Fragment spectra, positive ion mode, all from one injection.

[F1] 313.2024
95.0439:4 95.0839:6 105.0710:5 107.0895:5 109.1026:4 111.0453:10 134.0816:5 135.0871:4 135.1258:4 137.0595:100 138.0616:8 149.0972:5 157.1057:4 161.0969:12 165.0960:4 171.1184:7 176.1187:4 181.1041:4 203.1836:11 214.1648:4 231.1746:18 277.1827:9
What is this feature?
Ion formula probably C17H29O5+. Another ion of the same compound would help confirm this. Estimated probability 0.77. RT = 4.9 min.
Peaks: 105.0710 C8H9+; 111.0453 C6H7O2+; 137.0595 C8H9O2+; 149.0972 C10H13O+; 161.0969 C11H13O+; 171.1184 C13H15+; 231.1746 C16H23O+ (CH6O4 lost)

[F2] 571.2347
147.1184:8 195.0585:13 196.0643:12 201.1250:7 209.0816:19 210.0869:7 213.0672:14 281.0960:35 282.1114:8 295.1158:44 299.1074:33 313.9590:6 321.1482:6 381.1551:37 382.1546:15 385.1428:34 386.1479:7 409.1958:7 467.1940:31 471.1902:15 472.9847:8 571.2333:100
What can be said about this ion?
C25H40NaO13+; most likely C25H40O13 as [M+Na]+. No structure assigned. Likely class: Carboxylic acids and derivatives. A better scan would help confirm this. Estimated probability 0.92. RT = 5.2 min.
Peaks: 201.1250 C12H18NaO+; 209.0816 C11H13O4+; 299.1074 C21H15O2+; 467.1940 C23H31O10+; 471.1902 C22H31O11+; 571.2333 C25H40NaO13+ (precursor)
Chance of each structure for C25H40O13 [M+Na]+: COC(=O)CC(C)OC(=O)CC(C)OC(=O)CC(C)OC(=O)CC(C)OC(=O)CC(C)OC(=O)CC(C)O (in silico): 16%; CCC(O)C(=O)OC(CC)C(=O)OC(CC)C(=O)OC(CC)C(=O)OC(CC)C(=O)OC(CC)C(=O)OC: 3%; something else: 81%

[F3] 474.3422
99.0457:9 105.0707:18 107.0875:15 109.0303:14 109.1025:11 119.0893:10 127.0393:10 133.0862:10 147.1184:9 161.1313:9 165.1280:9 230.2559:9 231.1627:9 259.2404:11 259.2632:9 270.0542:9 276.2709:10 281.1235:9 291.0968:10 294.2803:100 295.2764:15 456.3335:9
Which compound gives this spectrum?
Ion formula probably C25H48NO7+. Estimated probability 0.78. RT = 5.3 min.
Peaks: 105.0707 C8H9+; 109.1025 C8H13+; 127.0393 C6H7O3+; 161.1313 C12H17+; 165.1280 C11H17O+; 259.2404 C19H31+; 259.2632 C16H35O2+; 276.2709 C19H34N+; 294.2803 C19H36NO+; 456.3335 C25H46NO6+ (H2O lost)

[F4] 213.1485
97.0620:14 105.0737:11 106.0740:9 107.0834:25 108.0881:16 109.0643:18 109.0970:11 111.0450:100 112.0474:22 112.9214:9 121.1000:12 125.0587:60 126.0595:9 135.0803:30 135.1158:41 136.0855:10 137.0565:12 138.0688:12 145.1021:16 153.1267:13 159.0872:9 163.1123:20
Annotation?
C12H21O3+; most likely C12H20O3 as [M+H]+. No structure assigned. Estimated probability 0.89. RT = 5.5 min.
Peaks: 109.0643 C7H9O+; 111.0450 C6H7O2+; 121.1000 C9H13+ (C3H8O3 lost); 125.0587 C7H9O2+ (C5H12O lost); 135.0803 C9H11O+ (C3H10O2 lost); 135.1158 C10H15+ (C2H6O3 lost); 145.1021 C11H13+ (CH8O3 lost); 153.1267 C10H17O+ (C2H4O2 lost); 163.1123 C11H15O+ (CH6O2 lost)

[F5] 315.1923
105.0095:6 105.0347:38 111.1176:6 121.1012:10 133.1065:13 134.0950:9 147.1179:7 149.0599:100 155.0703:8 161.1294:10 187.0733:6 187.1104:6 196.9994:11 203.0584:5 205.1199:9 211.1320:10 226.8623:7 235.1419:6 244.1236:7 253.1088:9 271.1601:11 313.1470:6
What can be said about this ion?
Low-mass fragments fit 147.1179 C11H15+, 121.1012 C9H13+, 111.1176 C8H15+. Formula candidates: C15H27N2O5+ (65% of fragment height). RT = 5.6 min

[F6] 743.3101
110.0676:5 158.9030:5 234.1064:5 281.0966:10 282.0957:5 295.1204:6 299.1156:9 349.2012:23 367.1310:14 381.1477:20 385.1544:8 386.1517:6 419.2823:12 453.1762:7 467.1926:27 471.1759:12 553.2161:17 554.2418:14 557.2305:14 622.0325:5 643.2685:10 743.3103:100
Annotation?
C33H52NaO17+; most likely C33H52O17 as [M+Na]+. No structure assigned. Likely class: Carboxylic acids and derivatives. A better scan would help confirm this. Estimated probability 0.92. RT = 5.7 min.
Peaks: 281.0966 C21H13O+; 295.1204 C15H19O6+; 419.2823 C25H39O5+; 553.2161 C23H37O15+; 743.3103 C33H52NaO17+ (precursor)
Chance of each structure for C33H52O17 [M+Na]+: COC(=O)CC(C)OC(=O)CC(C)OC(=O)CC(C)OC(=O)CC(C)OC(=O)CC(C)OC(=O)CC(C)OC(=O)CC(C)OC(=O)CC(C)O (in silico): 14%; something else: 86%

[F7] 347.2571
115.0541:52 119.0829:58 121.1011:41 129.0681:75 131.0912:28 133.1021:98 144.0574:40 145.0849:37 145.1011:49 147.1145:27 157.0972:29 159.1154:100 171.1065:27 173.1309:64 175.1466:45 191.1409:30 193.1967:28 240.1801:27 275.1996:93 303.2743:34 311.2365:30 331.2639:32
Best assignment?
The ion is C22H35O3+. RT = 5.7 min

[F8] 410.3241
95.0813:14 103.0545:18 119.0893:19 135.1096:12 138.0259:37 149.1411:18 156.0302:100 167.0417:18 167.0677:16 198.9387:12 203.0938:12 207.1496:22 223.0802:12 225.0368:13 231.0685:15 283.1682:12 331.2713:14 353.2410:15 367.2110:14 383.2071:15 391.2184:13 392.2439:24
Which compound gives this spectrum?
Low-mass fragments fit 149.1411 C5H17N4O+, 103.0545 C8H7+. RT = 5.8 min

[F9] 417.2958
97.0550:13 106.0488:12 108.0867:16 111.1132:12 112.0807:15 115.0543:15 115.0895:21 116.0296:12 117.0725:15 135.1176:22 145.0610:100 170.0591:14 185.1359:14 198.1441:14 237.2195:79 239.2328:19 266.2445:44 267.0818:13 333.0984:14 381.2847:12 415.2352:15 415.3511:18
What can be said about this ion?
Low-mass fragments fit 135.1176 C10H15+, 115.0543 C9H7+, 106.0488 C3H8NO3+. RT = 5.8 min

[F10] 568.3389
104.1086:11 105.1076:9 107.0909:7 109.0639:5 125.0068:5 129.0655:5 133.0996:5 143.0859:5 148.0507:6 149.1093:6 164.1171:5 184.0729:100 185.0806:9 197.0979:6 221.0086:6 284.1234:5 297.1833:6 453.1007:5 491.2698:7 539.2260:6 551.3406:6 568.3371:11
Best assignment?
Likely the lipid LPC 22:6 (C30H50NO7P, [M+H]+). Estimated probability 0.74. RT = 5.9 min.
Peaks: 109.0639 C7H9O+; 143.0859 C11H11+; 184.0729 C5H15NO4P+; 185.0806 C9H13O4+; 197.0979 C14H13O+; 568.3371 C30H51NO7P+ (precursor)

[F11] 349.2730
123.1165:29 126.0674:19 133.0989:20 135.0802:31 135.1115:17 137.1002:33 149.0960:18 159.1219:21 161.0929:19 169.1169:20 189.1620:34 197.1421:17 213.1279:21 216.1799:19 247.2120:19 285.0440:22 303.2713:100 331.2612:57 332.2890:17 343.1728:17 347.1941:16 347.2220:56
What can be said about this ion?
The ion is C22H37O3+. Some main peaks are unassigned, so the spectrum may be mixed. RT = 5.9 min

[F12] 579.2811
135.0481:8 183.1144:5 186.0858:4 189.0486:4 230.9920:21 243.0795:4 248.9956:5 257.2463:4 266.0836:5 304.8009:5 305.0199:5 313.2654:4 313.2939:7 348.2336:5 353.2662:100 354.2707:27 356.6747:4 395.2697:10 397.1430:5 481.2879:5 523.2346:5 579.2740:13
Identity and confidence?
A weak lead: SQMG 16:0, C25H48O11S, [M+Na]+. Estimated probability 0.54. RT = 6.0 min.
Peaks: 135.0481 C5H11O2S+; 257.2463 C16H33O2+; 313.2939 C20H41S+

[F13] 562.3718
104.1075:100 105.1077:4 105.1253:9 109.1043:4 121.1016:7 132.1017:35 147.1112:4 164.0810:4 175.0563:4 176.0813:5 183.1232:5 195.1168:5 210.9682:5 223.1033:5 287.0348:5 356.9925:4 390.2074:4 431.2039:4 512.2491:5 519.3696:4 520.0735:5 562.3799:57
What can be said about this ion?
Low-mass fragments fit 121.1016 C9H13+, 104.1075 C5H14NO+. Commonly read as 104.1075 (choline), though other structures fit. RT = 6.1 min

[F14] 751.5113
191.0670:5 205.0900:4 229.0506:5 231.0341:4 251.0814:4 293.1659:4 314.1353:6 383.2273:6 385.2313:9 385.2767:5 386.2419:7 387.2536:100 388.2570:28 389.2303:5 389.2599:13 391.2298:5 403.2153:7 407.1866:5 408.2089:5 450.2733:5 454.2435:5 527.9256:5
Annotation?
Ion formula probably C44H72NaO8+. A better scan would help confirm this. Estimated probability 0.72. RT = 6.1 min.
Peaks: 191.0670 C9H12NaO3+; 229.0506 C13H9O4+; 385.2767 C25H37O3+; 403.2153 C23H31O6+

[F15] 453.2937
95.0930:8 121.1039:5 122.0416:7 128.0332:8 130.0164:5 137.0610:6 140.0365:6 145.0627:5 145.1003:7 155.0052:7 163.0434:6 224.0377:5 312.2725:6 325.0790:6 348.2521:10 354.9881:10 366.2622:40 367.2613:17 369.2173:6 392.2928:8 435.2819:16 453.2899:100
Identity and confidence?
C22H42N2NaO6+; most likely C22H42N2O6 as [M+Na]+. No structure assigned. Likely class: Carboxylic acids and derivatives. Another ion of the same compound would help confirm this. Estimated probability 0.81. RT = 6.1 min.
Peaks: 137.0610 C8H9O2+; 145.0627 C8H10NaO+; 155.0052 C3H4N2NaO4+; 367.2613 C20H35N2O4+ (C2H7NaO2 lost); 435.2819 C22H40N2NaO5+ (H2O lost); 453.2899 C22H42N2NaO6+ (precursor)

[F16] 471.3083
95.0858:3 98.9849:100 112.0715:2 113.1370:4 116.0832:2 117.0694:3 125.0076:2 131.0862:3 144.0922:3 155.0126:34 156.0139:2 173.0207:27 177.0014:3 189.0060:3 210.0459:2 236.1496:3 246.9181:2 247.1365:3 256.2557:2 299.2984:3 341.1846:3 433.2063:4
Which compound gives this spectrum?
A weak lead: LPG O-16:0, C22H47O8P, [M+H]+. Estimated probability 0.57. RT = 6.3 min.
Peaks: 98.9849 H4O4P+; 173.0207 C3H10O6P+

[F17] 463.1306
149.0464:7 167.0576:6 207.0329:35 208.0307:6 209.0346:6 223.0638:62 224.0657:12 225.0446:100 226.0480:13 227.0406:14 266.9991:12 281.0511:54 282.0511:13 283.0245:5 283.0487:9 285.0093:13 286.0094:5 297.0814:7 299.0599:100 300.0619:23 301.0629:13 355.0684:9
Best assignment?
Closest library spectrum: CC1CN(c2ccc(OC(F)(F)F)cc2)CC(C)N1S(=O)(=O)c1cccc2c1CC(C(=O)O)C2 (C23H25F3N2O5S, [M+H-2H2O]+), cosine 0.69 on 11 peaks; too weak to name it. RT = 7.2 min

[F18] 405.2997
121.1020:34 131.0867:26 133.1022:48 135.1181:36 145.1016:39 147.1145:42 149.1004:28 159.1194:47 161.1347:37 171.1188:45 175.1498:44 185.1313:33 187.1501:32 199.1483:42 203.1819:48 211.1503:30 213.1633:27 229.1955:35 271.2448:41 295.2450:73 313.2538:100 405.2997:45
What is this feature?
A weak lead: MG 22:5, C25H40O4, [M+H]+. Some main peaks are unassigned, so the spectrum may be mixed. RT = 7.2 min

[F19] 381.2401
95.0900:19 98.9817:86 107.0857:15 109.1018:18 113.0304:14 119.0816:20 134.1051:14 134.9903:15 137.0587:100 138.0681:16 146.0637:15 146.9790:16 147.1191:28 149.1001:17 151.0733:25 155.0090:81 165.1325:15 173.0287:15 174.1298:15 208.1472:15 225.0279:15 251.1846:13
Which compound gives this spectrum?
Low-mass fragments fit 109.1018 C8H13+, 107.0857 C8H11+. RT = 7.3 min

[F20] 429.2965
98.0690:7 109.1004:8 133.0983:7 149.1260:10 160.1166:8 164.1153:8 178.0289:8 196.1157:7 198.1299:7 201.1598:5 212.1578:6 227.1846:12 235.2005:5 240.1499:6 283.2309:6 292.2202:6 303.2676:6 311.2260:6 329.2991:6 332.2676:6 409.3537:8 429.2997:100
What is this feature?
Ion formula probably C25H42NaO4+. Another ion of the same compound would help confirm this. RT = 7.4 min

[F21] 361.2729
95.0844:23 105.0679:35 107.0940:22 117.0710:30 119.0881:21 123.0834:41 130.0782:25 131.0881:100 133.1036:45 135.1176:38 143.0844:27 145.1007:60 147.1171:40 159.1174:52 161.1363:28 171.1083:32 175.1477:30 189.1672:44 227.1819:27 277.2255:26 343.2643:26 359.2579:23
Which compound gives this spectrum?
The ion is C23H37O3+. Some main peaks are unassigned, so the spectrum may be mixed. RT = 7.4 min

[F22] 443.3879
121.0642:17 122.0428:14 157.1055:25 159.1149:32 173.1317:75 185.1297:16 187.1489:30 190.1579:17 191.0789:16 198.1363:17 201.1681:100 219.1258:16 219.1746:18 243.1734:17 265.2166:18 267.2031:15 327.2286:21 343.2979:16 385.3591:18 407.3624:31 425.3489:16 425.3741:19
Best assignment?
Ion formula probably C30H51O2+. Some main peaks are unassigned, so the spectrum may be mixed. RT = 7.5 min

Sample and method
Organism: Oculina patagonica
Instrument: maXis
This injection: material: coral tissue; method: C18 reversed phase, ESI positive, maXis Q-TOF; treatment: uninfected control; setting: 28 °C
Dataset: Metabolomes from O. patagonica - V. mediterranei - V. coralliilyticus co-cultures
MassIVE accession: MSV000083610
